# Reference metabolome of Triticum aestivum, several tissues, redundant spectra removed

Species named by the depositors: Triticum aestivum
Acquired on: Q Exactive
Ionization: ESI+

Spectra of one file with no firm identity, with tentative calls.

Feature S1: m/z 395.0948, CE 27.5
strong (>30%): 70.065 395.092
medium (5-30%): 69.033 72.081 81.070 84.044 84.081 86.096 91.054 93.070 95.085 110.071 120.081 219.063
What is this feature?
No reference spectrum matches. Ranked ion formulas (unconfirmed): C14H15N6O8+ (96% of fragment height). Losses from the precursor: C6H8O6 to 219.063. Low-mass fragments fit 120.081 C8H10N+, 110.071 C5H8N3+, 95.085 C7H11+, 93.070 C7H9+, 91.054 C7H7+, 86.096 C5H12N+, 84.081 C5H10N+, 84.044 C4H6NO+, 81.070 C6H9+, 72.081 C4H10N+, 70.065 C4H8N+, 69.033 C4H5O+.

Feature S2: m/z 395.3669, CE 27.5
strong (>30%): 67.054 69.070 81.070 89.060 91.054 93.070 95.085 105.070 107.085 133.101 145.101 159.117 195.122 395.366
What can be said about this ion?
C29H47+; most likely C29H50O2 as [M+H-2H2O]+. No structure assigned. Class: Steroids and steroid derivatives.
Peak assignments: 395.366: C29H47+ precursor | 159.117: C12H15+ | 145.101: C11H13+ | 133.101: C10H13+ | 107.085: C8H11+ | 105.070: C8H9+ | 95.085: C7H11+ | 93.070: C7H9+ | 91.054: C7H7+ | 81.070: C6H9+ | 69.070: C5H9+ | 67.054: C5H7+

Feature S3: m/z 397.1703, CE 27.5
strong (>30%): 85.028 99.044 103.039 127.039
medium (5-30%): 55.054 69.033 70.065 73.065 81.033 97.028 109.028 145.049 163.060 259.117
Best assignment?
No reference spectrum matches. Formula: undetermined. Losses from the precursor: C12H20O10 to 73.065. Low-mass fragments fit 163.060 C6H11O5+, 145.049 C6H9O4+, 127.039 C6H7O3+, 109.028 C6H5O2+, 103.039 C4H7O3+, 99.044 C5H7O2+, 97.028 C5H5O2+, 85.028 C4H5O2+, 81.033 C5H5O+, 73.065 C4H9O+, 70.065 C4H8N+, 69.033 C4H5O+, 55.054 C4H7+.

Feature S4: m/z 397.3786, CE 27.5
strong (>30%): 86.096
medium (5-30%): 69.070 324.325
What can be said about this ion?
C24H49N2O2+; most likely C24H48N2O2 as [M+H]+. No structure assigned.
Peak assignments: 324.325: C21H42NO+ (loss of C3H7NO) | 86.096: C5H12N+ | 69.070: C5H9+

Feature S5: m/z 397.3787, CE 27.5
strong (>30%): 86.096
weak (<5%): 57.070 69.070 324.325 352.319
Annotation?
C24H49N2O2+; most likely C24H48N2O2 as [M+H]+. No structure assigned.
Peak assignments: 324.325: C21H42NO+ (loss of C3H7NO) | 86.096: C5H12N+ | 69.070: C5H9+

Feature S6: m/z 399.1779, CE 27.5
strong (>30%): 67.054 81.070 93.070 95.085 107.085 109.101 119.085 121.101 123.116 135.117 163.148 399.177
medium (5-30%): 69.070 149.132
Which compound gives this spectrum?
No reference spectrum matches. Formula: undetermined. Low-mass fragments fit 163.148 C12H19+, 149.132 C11H17+, 135.117 C10H15+, 123.116 C9H15+, 121.101 C9H13+, 119.085 C9H11+, 109.101 C8H13+, 107.085 C8H11+, 95.085 C7H11+, 93.070 C7H9+, 81.070 C6H9+, 69.070 C5H9+, 67.054 C5H7+.

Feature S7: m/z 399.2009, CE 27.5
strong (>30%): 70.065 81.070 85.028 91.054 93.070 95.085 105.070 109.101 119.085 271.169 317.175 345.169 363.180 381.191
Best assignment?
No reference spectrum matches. Formula: undetermined. Losses from the precursor: H2O to 381.191, 2 H2O to 363.180, 3 H2O to 345.169. Low-mass fragments fit 119.085 C9H11+, 109.101 C8H13+, 105.070 C8H9+, 95.085 C7H11+, 93.070 C7H9+, 91.054 C7H7+, 85.028 C4H5O2+, 81.070 C6H9+, 70.065 C4H8N+.

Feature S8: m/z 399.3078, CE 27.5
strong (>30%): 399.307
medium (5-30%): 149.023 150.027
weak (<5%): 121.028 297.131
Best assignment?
Ion formula probably C21H44NaO5+.

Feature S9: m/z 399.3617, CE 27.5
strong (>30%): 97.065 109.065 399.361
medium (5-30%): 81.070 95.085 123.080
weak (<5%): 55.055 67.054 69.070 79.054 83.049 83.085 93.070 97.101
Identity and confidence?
Tentatively campest-4-en-3-one, CC(C)C(C)CCC(C)C1CCC2C3CCC4=CC(=O)CCC4(C)C3CCC12C (C28H46O, [M+H]+). Class: Steroids and steroid derivatives.
Peak assignments: 399.361: C28H47O+ precursor | 123.080: C8H11O+ | 109.065: C7H9O+ | 97.065: C6H9O+ | 95.085: C7H11+ | 93.070: C7H9+ | 81.070: C6H9+ | 79.054: C6H7+
Chance of each structure for C28H46O [M+H]+: campest-4-en-3-one, CC(C)C(C)CCC(C)C1CCC2C3CCC4=CC(=O)CCC4(C)C3CCC12C: 0.67 | CCC(C)CCCC(C)C1CCC2C3CCC4=CC(=O)CCC4(C)C3CCC12C: 0.03 | something else: 0.30

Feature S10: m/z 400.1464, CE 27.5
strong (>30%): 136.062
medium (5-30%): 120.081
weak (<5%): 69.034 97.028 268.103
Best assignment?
Tentatively Nc1ncnc2c1ncn2C1OC(COC2OC(CO)C(O)C2O)C(O)C1O or a related isomer (C15H21N5O8, [M+H]+).
Peak assignments: 268.103: C10H14N5O4+ | 136.062: C5H6N5+ | 120.081: C8H10N+
Chance of each structure for C15H21N5O8 [M+H]+: Nc1ncnc2c1ncn2C1OC(COC2OC(CO)C(O)C2O)C(O)C1O: 0.34 | Nc1ncnc2c1ncn2C1OC(CO)C(OC2OC(CO)C(O)C2O)C1O: 0.18 | Nc1ncnc2c1ncn2C1OC(CO)C(O)C1OC1OC(CO)C(O)C1O: 0.11 | Nc1ncnc2c1ncn2C1OC(COC2OCC(O)C(O)C2O)C(O)C1O: 0.04 | OCC1OC(Nc2ncnc3c2ncn3C2OC(CO)C(O)C2O)C(O)C1O: 0.04 | something else: 0.29

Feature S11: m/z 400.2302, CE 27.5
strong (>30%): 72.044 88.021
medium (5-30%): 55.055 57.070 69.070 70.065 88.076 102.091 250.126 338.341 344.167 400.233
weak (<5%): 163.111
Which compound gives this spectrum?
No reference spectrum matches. Ranked ion formulas (unconfirmed): C24H34NO2S+ (90% of fragment height). The first would be C24H33NO2S as [M+H]+. If C24H34NO2S+: assigned ions: 344.167 C20H26NO2S+, 250.126 C14H20NOS+, 163.111 C11H15O+, 102.091 C5H12NO+, 88.076 C4H10NO+, 88.021 C3H6NS+, 72.044 C3H6NO+, 70.065 C4H8N+, 69.070 C5H9+, 57.070 C4H9+, 55.055 C4H7+.

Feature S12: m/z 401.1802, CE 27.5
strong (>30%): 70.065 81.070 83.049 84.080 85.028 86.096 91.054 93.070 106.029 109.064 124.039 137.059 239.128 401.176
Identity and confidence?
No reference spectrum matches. Formula: undetermined. Losses from the precursor: C6H10O5 to 239.128. Low-mass fragments fit 124.039 C6H6NO2+, 93.070 C7H9+, 91.054 C7H7+, 86.096 C5H12N+, 85.028 C4H5O2+, 84.080 C5H10N+, 83.049 C5H7O+, 81.070 C6H9+, 70.065 C4H8N+.

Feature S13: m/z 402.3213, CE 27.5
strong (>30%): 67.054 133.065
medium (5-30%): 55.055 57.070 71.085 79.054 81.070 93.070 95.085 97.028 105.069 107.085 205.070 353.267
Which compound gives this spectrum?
C22H44NO5+; most likely C22H40O5 as [M+NH4]+. No structure assigned.
Peak assignments: 353.267: C21H37O4+ (loss of CH7NO) | 133.065: C9H9O+ | 107.085: C8H11+ | 105.069: C8H9+ | 97.028: C5H5O2+ | 95.085: C7H11+ | 93.070: C7H9+ | 81.070: C6H9+ | 79.054: C6H7+ | 71.085: C5H11+ | 67.054: C5H7+ | 57.070: C4H9+ | 55.055: C4H7+

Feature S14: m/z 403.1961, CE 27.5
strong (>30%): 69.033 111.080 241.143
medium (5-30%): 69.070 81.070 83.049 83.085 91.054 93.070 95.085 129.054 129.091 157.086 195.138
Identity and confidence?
C19H31O9+; most likely C19H30O9 as [M+H]+. No structure assigned.
Peak assignments: 241.143: C13H21O4+ | 195.138: C12H19O2+ | 157.086: C8H13O3+ | 129.091: C7H13O2+ | 129.054: C6H9O3+ | 111.080: C7H11O+ | 95.085: C7H11+ | 93.070: C7H9+ | 91.054: C7H7+ | 83.085: C6H11+ | 83.049: C5H7O+ | 81.070: C6H9+ | 69.070: C5H9+ | 69.033: C4H5O+

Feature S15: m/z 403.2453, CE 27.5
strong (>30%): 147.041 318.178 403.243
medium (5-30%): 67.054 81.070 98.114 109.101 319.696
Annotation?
Ion formula probably C22H36NaO5+.
Peak assignments: 403.243: C22H36NaO5+ precursor | 147.041: C7H8NaO2+ | 109.101: C8H13+ | 81.070: C6H9+ | 67.054: C5H7+
Chance of each structure for C22H36O5 [M+Na]+: Prostalene, CCCCCC(C)(O)C=CC1C(O)CC(O)C1CC=C=CCCC(=O)OC: 0.17 | something else: 0.83

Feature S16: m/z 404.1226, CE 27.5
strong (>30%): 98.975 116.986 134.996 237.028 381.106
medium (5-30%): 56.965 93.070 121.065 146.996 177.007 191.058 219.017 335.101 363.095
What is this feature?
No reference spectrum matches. Formula: undetermined. Low-mass fragments fit 121.065 C8H9O+, 93.070 C7H9+.

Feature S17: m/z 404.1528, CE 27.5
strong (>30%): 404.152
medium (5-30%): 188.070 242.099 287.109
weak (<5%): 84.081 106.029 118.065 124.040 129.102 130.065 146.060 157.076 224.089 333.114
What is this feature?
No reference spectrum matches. Ranked ion formulas (unconfirmed): C15H27NNaO10+ (83% of fragment height). Losses from the precursor: C6H10O5 to 242.099. Low-mass fragments fit 157.076 C10H9N2+, 130.065 C9H8N+, 129.102 C6H13N2O+, 124.040 C6H6NO2+, 118.065 C8H8N+, 84.081 C5H10N+.

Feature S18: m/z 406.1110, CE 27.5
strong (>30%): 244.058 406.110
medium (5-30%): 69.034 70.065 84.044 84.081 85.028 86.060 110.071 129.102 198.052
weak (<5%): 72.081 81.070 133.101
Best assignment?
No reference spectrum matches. Formula: undetermined. Losses from the precursor: C6H10O5 to 244.058. Low-mass fragments fit 133.101 C10H13+, 129.102 C6H13N2O+, 110.071 C5H8N3+, 86.060 C4H8NO+, 85.028 C4H5O2+, 84.081 C5H10N+, 84.044 C4H6NO+, 72.081 C4H10N+, 70.065 C4H8N+, 69.034 C4H5O+.

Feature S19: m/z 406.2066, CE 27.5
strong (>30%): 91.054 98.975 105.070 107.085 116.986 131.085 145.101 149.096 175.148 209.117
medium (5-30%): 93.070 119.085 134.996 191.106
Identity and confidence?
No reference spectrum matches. Ranked ion formulas (unconfirmed): C18H32NO9+ (81% of fragment height). Low-mass fragments fit 149.096 C10H13O+, 145.101 C11H13+, 131.085 C10H11+, 119.085 C9H11+, 107.085 C8H11+, 105.070 C8H9+, 93.070 C7H9+, 91.054 C7H7+.

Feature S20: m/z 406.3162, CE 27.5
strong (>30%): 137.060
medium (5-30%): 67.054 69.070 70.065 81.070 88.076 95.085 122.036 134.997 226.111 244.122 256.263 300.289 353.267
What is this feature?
Ion formula probably C21H44NO6+.
Peak assignments: 353.267: C21H37O4+ (loss of 2 H2O + NH3) | 300.289: C18H38NO2+ | 256.263: C16H34NO+ | 137.060: C8H9O2+ | 122.036: C7H6O2+• | 95.085: C7H11+ | 88.076: C4H10NO+ | 81.070: C6H9+ | 70.065: C4H8N+ | 69.070: C5H9+ | 67.054: C5H7+

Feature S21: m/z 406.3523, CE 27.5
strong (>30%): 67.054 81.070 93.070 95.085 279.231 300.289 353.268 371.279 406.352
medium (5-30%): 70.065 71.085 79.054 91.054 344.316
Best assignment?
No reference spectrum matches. Ranked ion formulas (unconfirmed): C22H48NO5+ (83% of fragment height). If C22H48NO5+: assigned ions: 344.316 C20H42NO3+, 300.289 C18H38NO2+, 95.085 C7H11+, 93.070 C7H9+, 91.054 C7H7+, 81.070 C6H9+, 79.054 C6H7+, 71.085 C5H11+, 67.054 C5H7+.

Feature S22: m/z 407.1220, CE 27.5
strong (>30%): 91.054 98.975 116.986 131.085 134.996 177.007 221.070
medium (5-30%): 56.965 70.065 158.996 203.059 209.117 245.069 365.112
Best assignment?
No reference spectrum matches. Formula: undetermined. Losses from the precursor: C6H10O5 to 245.069. Low-mass fragments fit 131.085 C10H11+, 91.054 C7H7+, 70.065 C4H8N+.

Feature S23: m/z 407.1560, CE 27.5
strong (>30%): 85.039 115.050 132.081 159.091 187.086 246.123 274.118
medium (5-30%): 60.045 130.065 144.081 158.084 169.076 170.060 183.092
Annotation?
Tentatively NC(CO)C(=O)NC(Cc1c[nH]c2ccccc12)C(=O)NC(CC(=O)O)C(=O)O or a related isomer (C18H22N4O7, [M+H]+).
Peak assignments: 274.118: C14H16N3O3+ | 246.123: C13H16N3O2+ | 187.086: C11H11N2O+ | 183.092: C12H11N2+ | 170.060: C11H8NO+ | 169.076: C11H9N2+ | 159.091: C10H11N2+ | 158.084: C10H10N2+• | 144.081: C10H10N+ | 132.081: C9H10N+ | 130.065: C9H8N+ | 115.050: C4H7N2O2+ | 85.039: C3H5N2O+ | 60.045: C2H6NO+
Chance of each structure for C18H22N4O7 [M+H]+: NC(CO)C(=O)NC(Cc1c[nH]c2ccccc12)C(=O)NC(CC(=O)O)C(=O)O: 0.69 | something else: 0.31

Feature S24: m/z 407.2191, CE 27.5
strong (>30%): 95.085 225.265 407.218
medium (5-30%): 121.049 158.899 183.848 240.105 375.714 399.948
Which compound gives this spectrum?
Ion formula probably C24H32NaO4+. Some main peaks are unassigned, so the spectrum may be mixed.

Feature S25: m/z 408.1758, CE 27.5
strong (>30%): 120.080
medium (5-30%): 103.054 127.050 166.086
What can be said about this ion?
C19H26N3O7+; most likely C19H25N3O7 as [M+H]+. No structure assigned.
Peak assignments: 166.086: C9H12NO2+ | 127.050: C5H7N2O2+ | 120.080: C8H10N+ | 103.054: C8H7+

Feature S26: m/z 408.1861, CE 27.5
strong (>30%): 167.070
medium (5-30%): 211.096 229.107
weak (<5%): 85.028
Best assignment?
Tentatively COc1cc(CC(O)CO)cc(OC)c1OC1OC(CO)C(O)C(O)C1O or a related isomer (C17H26O10, [M+NH4]+).
Peak assignments: 229.107: C11H17O5+ | 211.096: C11H15O4+ | 167.070: C9H11O3+
Chance of each structure for C17H26O10 [M+NH4]+: COc1cc(CC(O)CO)cc(OC)c1OC1OC(CO)C(O)C(O)C1O: 0.53 | Todatriol glucoside, COc1cc(CC(O)COC2OC(CO)C(O)C(O)C2O)cc(O)c1OC: 0.10 | COc1cc(CC(O)COC2OC(CO)C(O)C(O)C2O)cc(OC)c1O: 0.06 | something else: 0.31

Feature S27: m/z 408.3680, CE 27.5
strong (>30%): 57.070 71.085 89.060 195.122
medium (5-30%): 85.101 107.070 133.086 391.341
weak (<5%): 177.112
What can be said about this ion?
Tentatively 2-[2-[2-(2-tetradecoxyethoxy)ethoxy]ethoxy]ethanol, CCCCCCCCCCCCCCOCCOCCOCCOCCO or a related isomer (C22H46O5, [M+NH4]+).
Peak assignments: 391.341: C22H47O5+ (loss of NH3) | 195.122: C8H19O5+ | 107.070: C4H11O3+ | 85.101: C6H13+ | 71.085: C5H11+ | 57.070: C4H9+
Chance of each structure for C22H46O5 [M+NH4]+: 2-[2-[2-(2-tetradecoxyethoxy)ethoxy]ethoxy]ethanol, CCCCCCCCCCCCCCOCCOCCOCCOCCO: 0.69 | something else: 0.31

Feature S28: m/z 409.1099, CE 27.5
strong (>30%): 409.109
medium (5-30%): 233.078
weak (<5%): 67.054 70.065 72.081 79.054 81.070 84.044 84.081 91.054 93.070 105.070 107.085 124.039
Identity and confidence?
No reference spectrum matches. Formula: undetermined. Losses from the precursor: C6H8O6 to 233.078. Low-mass fragments fit 124.039 C6H6NO2+, 107.085 C8H11+, 105.070 C8H9+, 93.070 C7H9+, 91.054 C7H7+, 84.081 C5H10N+, 84.044 C4H6NO+, 81.070 C6H9+, 79.054 C6H7+, 72.081 C4H10N+, 70.065 C4H8N+, 67.054 C5H7+.

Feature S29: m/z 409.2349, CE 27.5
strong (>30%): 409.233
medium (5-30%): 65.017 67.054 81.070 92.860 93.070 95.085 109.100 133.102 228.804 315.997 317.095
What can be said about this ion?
Ion formula probably C24H34NaO4+.
Peak assignments: 409.233: C24H34NaO4+ precursor | 133.102: C10H13+ | 109.100: C8H13+ | 95.085: C7H11+ | 93.070: C7H9+ | 81.070: C6H9+ | 67.054: C5H7+
Chance of each structure for C24H34O4 [M+Na]+: 3,12-Dioxochol-4-en-24-oic Acid, CC(CCC(=O)O)C1CCC2C3CCC4=CC(=O)CCC4(C)C3CC(=O)C12C: 0.11 | something else: 0.89
